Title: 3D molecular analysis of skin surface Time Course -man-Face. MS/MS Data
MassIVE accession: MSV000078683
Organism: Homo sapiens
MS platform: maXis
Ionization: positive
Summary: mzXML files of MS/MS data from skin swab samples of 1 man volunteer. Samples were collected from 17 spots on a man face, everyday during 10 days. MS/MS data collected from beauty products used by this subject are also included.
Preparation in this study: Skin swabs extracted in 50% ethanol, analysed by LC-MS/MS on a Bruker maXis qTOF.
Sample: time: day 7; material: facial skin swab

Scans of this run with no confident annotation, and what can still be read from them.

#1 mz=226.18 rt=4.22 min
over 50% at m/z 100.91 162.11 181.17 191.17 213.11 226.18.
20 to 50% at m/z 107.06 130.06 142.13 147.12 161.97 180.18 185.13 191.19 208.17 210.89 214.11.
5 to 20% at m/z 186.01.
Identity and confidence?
Best ion formula, uncertain: C13H24NO2+. This ion alone may not settle the call.

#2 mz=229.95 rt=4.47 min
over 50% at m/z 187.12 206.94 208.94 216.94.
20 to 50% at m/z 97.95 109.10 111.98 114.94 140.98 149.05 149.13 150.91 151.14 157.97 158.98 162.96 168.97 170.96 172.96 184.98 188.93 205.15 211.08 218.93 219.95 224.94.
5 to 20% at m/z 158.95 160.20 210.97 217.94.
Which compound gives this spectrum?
Likely inorganic or metal-containing ion. (p = 0.65)

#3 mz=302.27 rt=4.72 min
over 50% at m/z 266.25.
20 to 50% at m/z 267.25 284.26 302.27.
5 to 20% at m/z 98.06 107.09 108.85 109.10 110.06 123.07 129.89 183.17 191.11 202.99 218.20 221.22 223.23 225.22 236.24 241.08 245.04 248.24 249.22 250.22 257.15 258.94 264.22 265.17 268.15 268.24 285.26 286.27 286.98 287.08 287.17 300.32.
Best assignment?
Best ion formula, uncertain: C17H36NO3+.

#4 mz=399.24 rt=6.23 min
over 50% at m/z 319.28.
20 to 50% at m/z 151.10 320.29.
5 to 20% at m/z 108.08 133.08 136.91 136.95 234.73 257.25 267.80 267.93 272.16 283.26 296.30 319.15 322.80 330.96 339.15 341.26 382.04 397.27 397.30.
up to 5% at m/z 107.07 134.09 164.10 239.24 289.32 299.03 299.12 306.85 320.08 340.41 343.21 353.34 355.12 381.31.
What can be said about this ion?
C18H39O7S+; most likely C18H38O7S as [M+H]+. No structure assigned. This ion alone may not settle the call. (p = 0.75)

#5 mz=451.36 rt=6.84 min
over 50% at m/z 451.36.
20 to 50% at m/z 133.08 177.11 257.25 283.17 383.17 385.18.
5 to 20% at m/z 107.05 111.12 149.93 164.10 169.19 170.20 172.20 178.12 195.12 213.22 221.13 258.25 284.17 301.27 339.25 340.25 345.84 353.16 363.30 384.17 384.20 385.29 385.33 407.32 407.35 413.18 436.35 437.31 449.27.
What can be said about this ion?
Best ion formula, uncertain: C24H51O7+.

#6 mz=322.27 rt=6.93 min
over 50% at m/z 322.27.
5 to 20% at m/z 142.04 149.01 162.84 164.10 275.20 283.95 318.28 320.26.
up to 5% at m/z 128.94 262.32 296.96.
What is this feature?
Best ion formula, uncertain: C18H37NNaO2+. This ion alone may not settle the call.

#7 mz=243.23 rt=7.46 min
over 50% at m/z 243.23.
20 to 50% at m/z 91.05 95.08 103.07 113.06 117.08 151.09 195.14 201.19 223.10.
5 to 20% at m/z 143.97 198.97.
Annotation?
Best ion formula, uncertain: C15H31O2+. This ion alone may not settle the call.

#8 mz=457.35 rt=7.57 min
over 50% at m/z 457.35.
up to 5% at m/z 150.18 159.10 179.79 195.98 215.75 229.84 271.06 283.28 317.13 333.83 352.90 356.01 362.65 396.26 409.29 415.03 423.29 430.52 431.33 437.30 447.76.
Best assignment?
Best ion formula, uncertain: C24H50NaO6+. This ion alone may not settle the call.
